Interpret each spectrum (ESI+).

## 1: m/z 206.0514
85.028:100[C4H5O2+] 56.049:78[C3H6N+] 114.037:36[C5H8NS+] 73.010:32[C3H5S+] 160.043:20[C6H10NO2S+] 90.037:9[C3H8NS+] 102.055:7[C4H8NO2+] 60.081:7[C3H10N+] 68.049:7[C4H6N+] 126.055:7[C6H8NO2+]
Call: Ion C7H12NO4S+, likely [M+H]+ of C7H11NO4S; structure open. (p = 0.84). RT = 0.6 min

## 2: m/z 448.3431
149.023:100[C8H5O3+] 167.034:17[C8H7O4+] 71.085:15[C5H11+] 150.028:13 57.070:12[C4H9+] 85.102:9[C6H13+] 141.164:5[C10H21+]
Call: Best ion formula, uncertain: C27H46NO4+. (p = 0.53). RT = 22.6 min

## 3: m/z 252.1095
136.062:100[C5H6N5+] 137.046:21[C5H5N4O+] 119.035:10[C5H3N4+] 117.055:8[C5H9O3+] 137.064:6 73.028:5[C3H5O2+] 99.044:4[C5H7O2+] 94.040:3
Call: Tentatively Deoxyadenosine, Nc1ncnc2c1ncn2C1CC(O)C(CO)O1 (C10H13N5O3, [M+H]+). (p = 0.60). RT = 0.9 min.
Structure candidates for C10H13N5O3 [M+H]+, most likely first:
- 0.60 Deoxyadenosine, Nc1ncnc2c1ncn2C1CC(O)C(CO)O1
- 0.04 5'-deoxyadenosine, CC1OC(n2cnc3c(N)ncnc32)C(O)C1O
- 0.04 cordycepin, Nc1ncnc2c1ncn2C1OC(CO)CC1O
- 0.32 not listed

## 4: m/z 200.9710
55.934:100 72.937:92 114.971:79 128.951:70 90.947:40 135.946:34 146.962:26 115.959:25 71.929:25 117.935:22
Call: Reads as iron adduct ion (FeC5H7NO4+). (p = 0.94). RT = 24.8 min

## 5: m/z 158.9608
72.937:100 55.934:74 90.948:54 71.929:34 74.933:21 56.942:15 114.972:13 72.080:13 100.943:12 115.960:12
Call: Reads as inorganic or metal-containing ion. (p = 0.80). RT = 24.9 min

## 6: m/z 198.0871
136.062:100 110.071:27[C5H8N3+] 56.049:21[C3H6N+] 119.035:21 74.024:14[C2H4NO2+] 102.055:13[C4H8NO2+] 61.010:9 75.026:6 74.060:6[C3H8NO+] 84.044:6[C4H6NO+]
Call: Likely Citrulline, NC(=O)NCCCC(N)C(=O)O (C6H13N3O3, [M+Na]+). Likely class: Carboxylic acids and derivatives. Another ion of the same compound would help confirm this. (p = 0.85). RT = 0.6 min

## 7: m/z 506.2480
105.070:100[C8H9+] 489.228:16[C30H33O6+] 249.115:11 106.073:9 121.064:7[C8H9O+] 119.049:7[C8H7O+] 69.033:6[C4H5O+] 369.169:6[C22H25O5+] 83.049:4[C5H7O+]
Call: Ion C30H36NO6+, likely [M+NH4]+ of C30H32O6; structure open. (p = 0.87). RT = 16.6 min.
Structure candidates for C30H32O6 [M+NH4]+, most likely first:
- 0.11 Cc1ccc(C2OCC(C3OC(c4ccc(C)cc4)OC4COC(c5ccc(C)cc5)OC43)O2)cc1
- 0.89 not listed

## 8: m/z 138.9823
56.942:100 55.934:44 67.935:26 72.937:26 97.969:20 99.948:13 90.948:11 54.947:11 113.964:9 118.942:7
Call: Reads as inorganic or metal-containing ion. (p = 0.80). RT = 24.8 min

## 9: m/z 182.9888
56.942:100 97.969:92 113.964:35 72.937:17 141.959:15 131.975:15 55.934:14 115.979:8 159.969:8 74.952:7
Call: Reads as inorganic or metal-containing ion. (p = 0.80). RT = 26.3 min

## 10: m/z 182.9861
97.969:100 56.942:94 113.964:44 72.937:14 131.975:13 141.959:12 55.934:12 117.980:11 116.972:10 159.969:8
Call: Reads as inorganic or metal-containing ion. (p = 0.80). RT = 24.7 min

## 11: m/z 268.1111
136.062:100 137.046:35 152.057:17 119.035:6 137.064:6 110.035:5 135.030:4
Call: Formula candidates: C12H15FN3O3+ (97% of fragment height); C12H18N3O2S+ (97% of fragment height). RT = 0.9 min

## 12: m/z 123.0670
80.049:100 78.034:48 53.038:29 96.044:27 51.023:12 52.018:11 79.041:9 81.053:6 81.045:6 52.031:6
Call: Best ion formula, uncertain: C5H7N4+. RT = 0.6 min

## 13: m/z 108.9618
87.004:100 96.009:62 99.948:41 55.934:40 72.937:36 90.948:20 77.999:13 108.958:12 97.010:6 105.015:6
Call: Reads as iron adduct ion (FeC3H3N+). (p = 0.97). RT = 25.3 min

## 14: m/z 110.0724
95.024:100 52.018:24[C3H2N+] 69.045:21[C3H5N2+] 94.040:20[C4H4N3+] 83.060:19[C4H7N2+] 67.029:17[C3H3N2+] 110.071:10[precursor] 93.044:8[C5H5N2+] 68.013:8 56.049:8[C3H6N+]
Call: The ion is C5H8N3+. May be an in-source fragment. (p = 0.93). RT = 0.6 min

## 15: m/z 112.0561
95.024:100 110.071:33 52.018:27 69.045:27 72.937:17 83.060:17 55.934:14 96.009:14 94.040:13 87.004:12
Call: Unknown. RT = 0.7 min

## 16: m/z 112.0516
112.051:100[precursor] 95.024:98[C4H3N2O+] 110.071:33 69.045:25[C3H5N2+] 83.060:17 94.040:17[C4H4N3+] 52.018:16[C3H2N+] 67.029:12[C3H3N2+] 93.045:10 68.013:9[C3H2NO+]
Call: Tentatively Cytosine, N=c1ccnc(O)[nH]1 (C4H5N3O, [M+H]+). Likely class: Diazines. (p = 0.64). RT = 0.6 min.
Structure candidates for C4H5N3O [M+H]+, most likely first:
- 0.64 Cytosine, N=c1ccnc(O)[nH]1
- 0.08 1-hydroxypyrimidin-4-imine, N=c1ccn(O)cn1
- 0.28 not listed

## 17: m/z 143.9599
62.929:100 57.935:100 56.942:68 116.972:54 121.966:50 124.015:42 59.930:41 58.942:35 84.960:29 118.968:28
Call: Reads as inorganic or metal-containing ion. (p = 0.80). RT = 24.7 min

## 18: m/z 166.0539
74.023:100[C2H4NO2+] 84.960:83 56.049:66[C3H6N+] 102.055:25[C4H8NO2+] 56.964:13 75.027:12 149.027:9[C5H9O3S+] 70.065:8[C4H8N+] 102.970:6 74.060:6[C3H8NO+]
Call: Likely Methionine sulfoxide, C[S+]([O-])CCC(N)C(=O)O (C5H11NO3S, [M+H]+). Likely class: Carboxylic acids and derivatives. (p = 0.79). RT = 0.6 min.
Structure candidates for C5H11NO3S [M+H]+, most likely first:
- 0.79 Methionine sulfoxide, C[S+]([O-])CCC(N)C(=O)O
- 0.21 not listed

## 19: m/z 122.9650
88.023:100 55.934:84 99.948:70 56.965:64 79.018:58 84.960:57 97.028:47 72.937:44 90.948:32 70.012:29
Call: Reads as iron adduct ion (FeC3H3N2+). (p = 0.97). RT = 24.7 min

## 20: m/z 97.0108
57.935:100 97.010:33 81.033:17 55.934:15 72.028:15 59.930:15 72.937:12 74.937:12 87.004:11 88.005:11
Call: Reads as inorganic or metal-containing ion. (p = 0.80). RT = 24.7 min

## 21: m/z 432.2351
105.070:100[C8H9+] 121.065:35[C8H9O+] 46.065:29[C2H8N+] 387.180:14[C22H27O6+] 106.073:8 93.069:7[C7H9+] 147.066:6[C6H11O4+] 267.123:6[C14H19O5+] 122.067:5
Call: Best ion formula, uncertain: C24H34NO6+. (p = 0.85). RT = 12.7 min

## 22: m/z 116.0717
70.065:100[C4H8N+] 110.071:43 83.061:16 93.045:11 82.052:8 56.049:8[C3H6N+] 81.045:8 111.075:6 95.061:5 71.068:5
Call: Ion C5H10NO2+, likely [M+H]+ of C5H9NO2; structure open. Likely class: Carboxylic acids and derivatives. (p = 0.87). RT = 0.5 min.
Structure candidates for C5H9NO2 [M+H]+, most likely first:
- 0.17 Proline, O=C(O)C1CCCN1
- 0.83 not listed

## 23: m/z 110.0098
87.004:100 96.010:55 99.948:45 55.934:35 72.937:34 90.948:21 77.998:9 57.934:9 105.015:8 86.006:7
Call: Reads as inorganic or metal-containing ion. (p = 0.80). RT = 25.7 min

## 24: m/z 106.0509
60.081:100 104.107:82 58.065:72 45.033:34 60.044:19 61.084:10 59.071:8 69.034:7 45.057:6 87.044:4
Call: Neutral losses: CH2O2 to 60.044. Low-mass fragments fit 60.044 C2H6NO+, 58.065 C3H8N+, 45.033 C2H5O+. RT = 0.6 min

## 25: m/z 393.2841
376.259:100[C21H34N3O3+] 377.263:23 57.070:18[C4H9+] 292.203:10[C16H26N3O2+] 302.186:10 209.128:8[C11H17N2O2+] 293.187:4[C16H25N2O3+] 275.176:3 218.130:3 293.203:3
Call: Tentatively CC(C)(C)C(=O)Nc1cc(NC(=O)C(C)(C)C)cc(NC(=O)C(C)(C)C)c1 (C21H33N3O3, [M+NH4]+). Likely class: Benzene and substituted derivatives. (p = 0.66). RT = 12.9 min.
Structure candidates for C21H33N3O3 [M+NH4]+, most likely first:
- 0.66 CC(C)(C)C(=O)Nc1cc(NC(=O)C(C)(C)C)cc(NC(=O)C(C)(C)C)c1
- 0.05 N-[3,5-bis(2-methylbutanoylamino)phenyl]-2-methylbutanamide, CCC(C)C(=O)Nc1cc(NC(=O)C(C)CC)cc(NC(=O)C(C)CC)c1
- 0.29 not listed

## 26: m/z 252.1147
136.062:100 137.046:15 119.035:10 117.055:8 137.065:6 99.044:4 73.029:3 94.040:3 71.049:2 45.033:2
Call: Formula candidates: C15H14N3O+ (69% of fragment height). The first would be C15H13N3O as [M+H]+. RT = 0.9 min

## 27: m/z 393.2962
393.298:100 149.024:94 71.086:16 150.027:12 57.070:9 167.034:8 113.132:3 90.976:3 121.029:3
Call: Ion C22H42NaO4+, likely [M+Na]+ of C22H42O4; structure open. RT = 20.8 min

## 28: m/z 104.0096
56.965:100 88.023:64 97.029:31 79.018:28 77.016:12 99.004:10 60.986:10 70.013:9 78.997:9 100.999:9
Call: No annotation. RT = 24.7 min

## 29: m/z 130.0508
70.065:100 72.081:57 84.044:14[C4H6NO+] 60.055:12 84.081:10 114.102:5 56.049:5[C3H6N+] 116.070:4 84.959:4 56.964:3
Call: Best ion formula, uncertain: C5H8NO3+. Another ion of the same compound would help confirm this. (p = 0.71). RT = 0.6 min

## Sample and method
Instrument: impact II
Study design: Comparison of full-scan, data-dependent and data-independent acquisition modes in untargeted LC-MS metabolomics. A standard mixture of 134 endogenous metabolites and a human urine sample were analysed at high and low amounts. These runs are reversed-phase positive mode DDA.
Run type: standard
Dose: High concentration
Material: standard mixture of 134 endogenous metabolites
Method: reversed-phase, positive mode
Data set: MetaboLights MTBLS1572 - GNPS Comparison of Full-Scan, Data-Dependent, and Data-Independent Acquisition Modes in Liquid Chromatography-Mass Spectrometry Based Untargeted Metabolomics.
